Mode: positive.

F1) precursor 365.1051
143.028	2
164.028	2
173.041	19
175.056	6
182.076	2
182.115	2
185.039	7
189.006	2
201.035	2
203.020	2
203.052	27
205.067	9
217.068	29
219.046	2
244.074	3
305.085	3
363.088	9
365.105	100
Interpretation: Best ion formula, uncertain: C12H22NaO11+. (p = 0.84). Elutes at 0.2 min.
Fragment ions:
  173.041 C5H10NaO5+
  175.056 C5H12NaO5+
  201.035 C6H10NaO6+
  203.052 C6H12NaO6+
  205.067 C6H14NaO6+
  217.068 C7H14NaO6+
  219.046 C6H12NaO7+
  365.105 C12H22NaO11+ (precursor)

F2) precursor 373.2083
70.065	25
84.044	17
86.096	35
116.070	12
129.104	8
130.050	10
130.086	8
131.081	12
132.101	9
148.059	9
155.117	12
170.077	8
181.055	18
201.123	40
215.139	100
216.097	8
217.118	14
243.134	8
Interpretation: Best ion formula, uncertain: C16H29N4O6+. (p = 0.80). Elutes at 0.7 min.
Fragment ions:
  70.065 C4H8N+
  84.044 C4H6NO+
  86.096 C5H12N+
  116.070 C5H10NO2+
  130.050 C5H8NO3+
  130.086 C6H12NO2+
  131.081 C5H11N2O2+
  132.101 C6H14NO2+
  148.059 C5H10NO4+
  155.117 C8H15N2O+
  170.077 C3H12N3O5+
  201.123 C9H17N2O3+
  215.139 C10H19N2O3+
  216.097 C8H14N3O4+
  217.118 C9H17N2O4+
  243.134 C11H19N2O4+

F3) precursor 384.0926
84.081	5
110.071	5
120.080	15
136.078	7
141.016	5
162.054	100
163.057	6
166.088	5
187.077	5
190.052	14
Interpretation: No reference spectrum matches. No confident formula. By mass alone: 120.080 C8H10N+, 84.081 C5H10N+. Commonly read as 120.080 (phenylalanine immonium), though other structures fit. Elutes at 1.3 min.

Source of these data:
Organism or sample type: Mus musculus
Instrument: maXis
Material: feces
Method: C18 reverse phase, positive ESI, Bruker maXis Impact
Sex: male
Extract: 50% methanol
Health: unhealthy (Salmonella infected)
Time: day 11
Treatment: Salmonella infection
Title: SEED - Mouse Fecal Samples
MassIVE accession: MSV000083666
